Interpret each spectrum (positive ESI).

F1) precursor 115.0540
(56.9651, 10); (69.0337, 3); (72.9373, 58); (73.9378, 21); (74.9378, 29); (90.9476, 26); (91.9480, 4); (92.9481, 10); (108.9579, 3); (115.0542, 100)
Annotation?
Ion formula probably C9H7+. This ion alone may not settle the call. Much of the strong signal is not assigned to this ion. It comes off at 193 s.

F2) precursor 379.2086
(60.0468, 2); (60.9591, 2); (93.0700, 2) C7H9+; (99.0437, 3) C5H7O2+; (125.0600, 4) C7H9O2+; (183.1381, 3) C11H19O2+; (209.1171, 23) C12H17O3+; (321.1674, 4) C14H21N6O3+ (C3H6O lost); (330.6874, 3); (379.2093, 100) precursor
What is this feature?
Ion formula probably C17H27N6O4+. This spectrum alone may not be enough to confirm it. Confidence 0.63. It comes off at 205 s.
Chance of each structure for C17H26N6O4 [M+H]+: Arg-Gly-Phe, NC(N)=NCCCC(N)C(=O)NCC(=O)NC(Cc1ccccc1)C(=O)O, p=0.38; other, p=0.62

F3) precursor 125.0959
(55.0547, 58) C4H7+ (C4H6O lost); (67.0545, 16) C5H7+ (C3H6O lost); (69.0338, 16) C4H5O+ (C4H8 lost); (79.0543, 30) C6H7+ (C2H6O lost); (81.0700, 39) C6H9+ (C2H4O lost); (83.0492, 27) C5H7O+ (C3H6 lost); (84.9597, 69); (97.1011, 31) C7H13+ (CO lost); (107.0854, 24) C8H11+ (H2O lost); (125.0961, 100) precursor
Which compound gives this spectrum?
Likely formula C8H12O ([M+H]+, ion C8H13O+). Confidence 0.78. It comes off at 194 s.

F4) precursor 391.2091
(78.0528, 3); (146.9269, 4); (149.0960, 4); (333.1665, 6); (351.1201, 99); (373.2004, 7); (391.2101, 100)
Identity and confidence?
Ion formula probably C20H32NaO6+. This scan alone may not settle the call. It comes off at 201 s.

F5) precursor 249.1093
(81.0699, 7) C6H9+; (84.9598, 11); (93.0697, 8) C7H9+; (105.0700, 10) C8H9+; (119.0853, 9) C9H11+; (121.1008, 7) C9H13+; (133.1012, 10) C10H13+; (203.1792, 8); (231.1735, 8); (249.1094, 100) precursor
What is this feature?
Likely formula C12H18O4 ([M+Na]+, ion C12H18NaO4+). This scan alone may not settle the call. Confidence 0.75. It comes off at 233 s.

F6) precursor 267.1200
(71.0496, 8) C4H7O+; (85.0650, 19) C5H9O+; (97.0647, 21) C6H9O+; (127.1118, 15) C8H15O+; (145.1011, 14) C11H13+; (169.1225, 8) C10H17O2+ (C2H3NaO3 lost); (181.1222, 86) C11H17O2+ (CH3NaO3 lost); (225.0911, 47); (249.1853, 19); (267.1202, 100) precursor
Best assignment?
Likely formula C12H20O5 ([M+Na]+, ion C12H20NaO5+). This scan alone may not settle the call. Confidence 0.73. It comes off at 201 s.

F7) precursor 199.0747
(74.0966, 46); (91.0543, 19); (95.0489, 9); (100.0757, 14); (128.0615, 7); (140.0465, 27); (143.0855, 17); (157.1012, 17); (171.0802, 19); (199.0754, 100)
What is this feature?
Ion formula probably C13H11O2+. This spectrum alone may not be enough to confirm it. It comes off at 208 s.

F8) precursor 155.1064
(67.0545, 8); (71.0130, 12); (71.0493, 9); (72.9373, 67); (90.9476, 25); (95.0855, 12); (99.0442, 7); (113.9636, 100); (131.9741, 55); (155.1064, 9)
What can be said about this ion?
Likely formula C9H14O2 ([M+H]+, ion C9H15O2+). Much of the strong signal is not assigned to this ion. It comes off at 231 s.

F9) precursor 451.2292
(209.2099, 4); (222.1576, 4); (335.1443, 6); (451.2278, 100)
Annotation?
Ion formula probably C22H36NaO8+. This scan alone may not settle the call. It comes off at 203 s.

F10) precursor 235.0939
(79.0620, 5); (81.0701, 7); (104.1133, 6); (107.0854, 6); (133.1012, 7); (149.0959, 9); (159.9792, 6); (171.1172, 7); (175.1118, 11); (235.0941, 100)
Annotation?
Ion formula probably C11H16NaO4+. This ion alone may not settle the call. It comes off at 214 s.

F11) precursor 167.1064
(67.0545, 18) C5H7+; (71.0130, 51) C3H3O2+ (C7H12 lost); (79.0543, 30) C6H7+ (C4H8O2 lost); (84.9597, 56); (93.0698, 42) C7H9+ (C3H6O2 lost); (107.0854, 31) C8H11+ (C2H4O2 lost); (121.1010, 44) C9H13+ (CH2O2 lost); (131.0854, 24) C10H11+ (2 H2O lost); (149.0960, 31) C10H13O+ (H2O lost); (167.1065, 100) precursor
Annotation?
Ion formula C10H15O2+; adduct and structure open. Confidence 1.00. It comes off at 229 s.

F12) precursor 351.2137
(99.0439, 1) C5H7O2+; (123.0418, 1) C5H8NaO2+; (125.0966, 1) C8H13O+; (235.0940, 4) C11H16NaO4+; (275.1212, 1); (293.1422, 2); (293.1712, 11) C15H26NaO4+ (C3H6O lost); (333.1658, 3); (333.2036, 6) C18H30NaO4+ (H2O lost); (351.2148, 100) precursor
Which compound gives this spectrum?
Likely formula C18H32O5 ([M+Na]+, ion C18H32NaO5+). Confidence 0.89. It comes off at 207 s.

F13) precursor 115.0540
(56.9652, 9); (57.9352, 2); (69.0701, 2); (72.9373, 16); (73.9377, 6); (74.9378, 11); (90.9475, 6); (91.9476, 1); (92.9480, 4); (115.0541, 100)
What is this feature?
Ion formula C9H7+; adduct and structure open. This ion alone may not settle the call. It comes off at 233 s.

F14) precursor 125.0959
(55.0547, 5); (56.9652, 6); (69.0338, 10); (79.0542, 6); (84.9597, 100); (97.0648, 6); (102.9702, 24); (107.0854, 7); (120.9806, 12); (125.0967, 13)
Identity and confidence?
Likely formula C8H12O ([M+H]+, ion C8H13O+). Much of the strong signal is not assigned to this ion. It comes off at 227 s.

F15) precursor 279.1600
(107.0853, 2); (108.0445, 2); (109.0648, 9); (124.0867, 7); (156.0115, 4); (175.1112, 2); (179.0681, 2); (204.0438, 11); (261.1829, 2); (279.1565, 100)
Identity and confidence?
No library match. No formula scored well. By mass alone: 109.0648 C7H9O+, 107.0853 C8H11+. It comes off at 231 s.

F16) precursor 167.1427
(71.0493, 12) C4H7O+ (C7H12 lost); (81.0699, 15) C6H9+ (C5H10O lost); (84.9597, 100); (93.0698, 19) C7H9+ (C4H10O lost); (95.0855, 36) C7H11+ (C4H8O lost); (102.9701, 21); (107.0855, 34) C8H11+ (C3H8O lost); (109.0645, 12) C7H9O+ (C4H10 lost); (121.1011, 19) C9H13+ (C2H6O lost); (149.0956, 14)
Identity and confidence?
Likely formula C11H18O ([M+H]+, ion C11H19O+). Confidence 0.74. It comes off at 215 s.

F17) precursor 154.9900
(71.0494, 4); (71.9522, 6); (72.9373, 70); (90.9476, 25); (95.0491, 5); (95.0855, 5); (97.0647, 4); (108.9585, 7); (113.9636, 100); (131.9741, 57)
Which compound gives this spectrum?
Likely inorganic or metal-containing ion. Confidence 0.80. It comes off at 217 s.

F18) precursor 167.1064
(79.0543, 32) C6H7+ (C4H8O2 lost); (81.0700, 15) C6H9+ (C4H6O2 lost); (84.9597, 100); (93.0700, 28) C7H9+ (C3H6O2 lost); (102.9703, 25); (107.0854, 81) C8H11+ (C2H4O2 lost); (109.0648, 25) C7H9O+ (C3H6O lost); (121.1011, 31) C9H13+ (CH2O2 lost); (149.0960, 35) C10H13O+ (H2O lost); (167.1064, 48) precursor
What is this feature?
Ion formula C10H15O2+; adduct and structure open. Confidence 1.00. It comes off at 195 s.

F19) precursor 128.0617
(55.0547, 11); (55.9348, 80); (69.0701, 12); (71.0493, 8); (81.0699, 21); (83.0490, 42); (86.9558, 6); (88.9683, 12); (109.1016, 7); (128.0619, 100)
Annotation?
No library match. No formula scored well. It comes off at 223 s.

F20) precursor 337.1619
(51.9722, 3); (107.0853, 5) C8H11+; (149.9302, 5); (159.0781, 5) C9H12NaO+; (221.0784, 100) C10H14NaO4+; (237.1100, 6) C11H18NaO4+; (263.0879, 7) C12H16NaO5+ (C4H10O lost); (279.1209, 20) C13H20NaO5+ (C3H6O lost); (279.1515, 6); (337.1608, 34) precursor
Annotation?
Ion formula probably C16H26NaO6+. Confidence 0.71. It comes off at 213 s.

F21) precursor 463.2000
(81.0698, 9) C6H9+; (85.0648, 39) C5H9O+; (93.0696, 9) C7H9+; (107.0855, 10) C8H11+; (124.0867, 16) C6H10N3+; (149.0961, 31) C10H13O+; (156.0110, 11) C6H6NO2S+; (167.1065, 44) C10H15O2+; (204.0435, 31); (279.0911, 100) C12H15N4O2S+
What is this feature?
Likely formula C22H30N4O5S ([M+H]+, ion C22H31N4O5S+). Confidence 0.72. It comes off at 216 s.

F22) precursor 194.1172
(58.0656, 18) C3H8N+; (93.0697, 3); (105.0699, 6) C8H9+ (C3H7NO2 lost); (107.0490, 5) C7H7O+ (C4H9NO lost); (107.0853, 8) C8H11+ (C3H5NO2 lost); (109.0649, 2); (123.0804, 2); (135.0439, 65) C8H7O2+ (C3H9N lost); (135.0801, 5) C9H11O+ (C2H5NO lost); (194.1173, 100) precursor
Best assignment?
Likely formula C11H16NO2 ([M]+, ion C11H16NO2+). Confidence 0.84. It comes off at 217 s.
Chance of each structure for C11H16NO2 [M]+: (4-carboxyphenyl)methyl-trimethylazanium, C[N+](C)(C)Cc1ccc(C(=O)O)cc1, p=0.51; (3-carboxyphenyl)methyl-trimethylazanium, C[N+](C)(C)Cc1cccc(C(=O)O)c1, p=0.06; other, p=0.43

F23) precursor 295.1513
(71.0493, 6) C4H7O+; (107.0491, 7) C7H7O+; (125.0595, 8) C7H9O2+; (163.0748, 11); (163.1110, 7) C11H15O+; (191.1066, 13) C12H15O2+; (207.1358, 25) C11H20NaO2+ (C3H4O3 lost); (209.1170, 21) C12H17O3+ (C2H7NaO2 lost); (277.1797, 13); (295.1518, 100) precursor
Best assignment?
Likely formula C14H24O5 ([M+Na]+, ion C14H24NaO5+). This scan alone may not settle the call. Confidence 0.75. It comes off at 195 s.

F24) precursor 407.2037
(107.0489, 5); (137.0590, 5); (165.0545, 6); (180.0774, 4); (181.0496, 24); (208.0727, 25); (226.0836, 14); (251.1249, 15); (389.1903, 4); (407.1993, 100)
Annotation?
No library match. Formula candidates: C20H32NaO7+ 0.63. The first would be C20H32O7 as [M+Na]+. Under C20H32NaO7+: main product ions: 251.1249 C12H20NaO4+, 181.0496 C9H9O4+, 165.0545 C9H9O3+, 137.0590 C8H9O2+, 107.0489 C7H7O+. It comes off at 219 s.

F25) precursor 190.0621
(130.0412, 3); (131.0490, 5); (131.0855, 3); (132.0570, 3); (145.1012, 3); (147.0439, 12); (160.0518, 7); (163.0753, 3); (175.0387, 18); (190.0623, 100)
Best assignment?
Reads as calcium adduct ion (CaC5H14N2O3+). Confidence 0.51. It comes off at 192 s.

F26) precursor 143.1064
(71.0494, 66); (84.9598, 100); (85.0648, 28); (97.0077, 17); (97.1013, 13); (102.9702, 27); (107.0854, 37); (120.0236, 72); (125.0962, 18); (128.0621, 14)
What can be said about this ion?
Ion formula C8H15O2+; adduct and structure open. Much of the strong signal is not assigned to this ion. It comes off at 214 s.

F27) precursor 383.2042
(99.0440, 6) C5H7O2+; (109.1087, 5); (123.0417, 9) C5H8NaO2+; (229.0746, 10); (267.1205, 9) C12H20NaO5+; (309.1647, 5); (365.1925, 5) C18H30NaO6+ (H2O lost); (383.2031, 100) precursor
What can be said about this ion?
Ion formula probably C18H32NaO7+. This scan alone may not settle the call. Confidence 0.57. It comes off at 207 s.
Chance of each structure for C18H32O7 [M+Na]+: Tributyl citrate, CCCCOC(=O)CC(O)(CC(=O)OCCCC)C(=O)OCCCC, p=0.33; other, p=0.67

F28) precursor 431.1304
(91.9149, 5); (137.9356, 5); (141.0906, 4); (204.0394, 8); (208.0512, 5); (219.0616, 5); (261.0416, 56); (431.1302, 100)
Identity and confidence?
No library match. No formula scored well. By mass alone: 141.0906 C8H13O2+. It comes off at 194 s.

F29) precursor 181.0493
(65.0389, 12) C5H5+; (83.0492, 14) C5H7O+ (C4H2O3 lost); (93.0699, 14) C7H9+ (C2O4 lost); (97.0648, 10) C6H9O+ (C3O3 lost); (111.0803, 16); (121.0648, 18); (121.1012, 13); (135.0803, 14); (163.1112, 13); (181.0495, 100) precursor
Best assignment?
[M+H-H2O]+ of C9H10O5; a weak lead is Syringic acid, COc1cc(C(=O)O)cc(OC)c1O or something close to it. Confidence 0.62. It comes off at 210 s.
Chance of each structure for C9H10O5 [M+H-H2O]+: Syringic acid, COc1cc(C(=O)O)cc(OC)c1O, p=0.35; 3-Hydroxy-4,5-dimethoxybenzoic acid, COc1cc(C(=O)O)cc(O)c1OC, p=0.05; other, p=0.60

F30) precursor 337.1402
(173.0571, 11) C9H10NaO2+; (174.0601, 1); (187.0723, 1) C10H12NaO2+; (337.1405, 100) precursor
Annotation?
Ion formula probably C19H22NaO4+. This scan alone may not settle the call. Confidence 0.69. It comes off at 234 s.
Chance of each structure for C19H22O4 [M+Na]+: Menadiol dibutyrate, CCCC(=O)Oc1cc(C)c(OC(=O)CCC)c2ccccc12, p=0.24; other, p=0.76

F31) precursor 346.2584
(60.0448, 100) C2H6NO+; (71.0857, 3); (125.0959, 5) C8H13O+; (130.1228, 25) C7H16NO+; (142.1224, 13) C8H16NO+; (160.1333, 15) C8H18NO2+; (173.1171, 9) C9H17O3+; (196.1333, 12); (211.1326, 12); (346.2591, 9) precursor
What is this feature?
Likely formula C18H35NO5 ([M+H]+, ion C18H36NO5+). This scan alone may not settle the call. Confidence 0.72. It comes off at 217 s.

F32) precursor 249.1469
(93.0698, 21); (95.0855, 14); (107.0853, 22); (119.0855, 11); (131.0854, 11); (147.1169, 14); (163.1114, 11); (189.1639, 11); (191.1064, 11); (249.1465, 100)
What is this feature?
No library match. No formula scored well. By mass alone: 163.1114 C11H15O+, 147.1169 C11H15+, 131.0854 C10H11+, 119.0855 C9H11+, 107.0853 C8H11+, 95.0855 C7H11+, 93.0698 C7H9+. It comes off at 224 s.

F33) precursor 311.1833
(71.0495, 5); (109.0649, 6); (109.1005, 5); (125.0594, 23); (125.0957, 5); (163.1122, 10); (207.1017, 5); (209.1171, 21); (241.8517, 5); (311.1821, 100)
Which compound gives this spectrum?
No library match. No formula scored well. By mass alone: 125.0957 C8H13O+, 125.0594 C7H9O2+, 109.1005 C8H13+, 109.0649 C7H9O+, 71.0495 C4H7O+. It comes off at 197 s.

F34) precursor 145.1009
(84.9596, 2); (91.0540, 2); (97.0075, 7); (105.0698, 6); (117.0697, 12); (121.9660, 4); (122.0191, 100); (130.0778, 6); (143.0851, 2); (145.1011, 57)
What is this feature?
Ion formula C11H13+; adduct and structure open. Much of the strong signal is not assigned to this ion. It comes off at 210 s.

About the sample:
Sample origin: Homo sapiens
Mass spectrometer: Q Exactive
Study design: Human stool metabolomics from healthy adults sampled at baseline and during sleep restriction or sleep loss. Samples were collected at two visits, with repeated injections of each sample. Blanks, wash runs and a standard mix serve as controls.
Run details: time: visit 1; treatment: sleep restriction/sleep loss; extract: ethanol-water (9:1); material: stool; method: C18 reverse phase, positive mode, Q Exactive
Project: ONR Primary - Stool
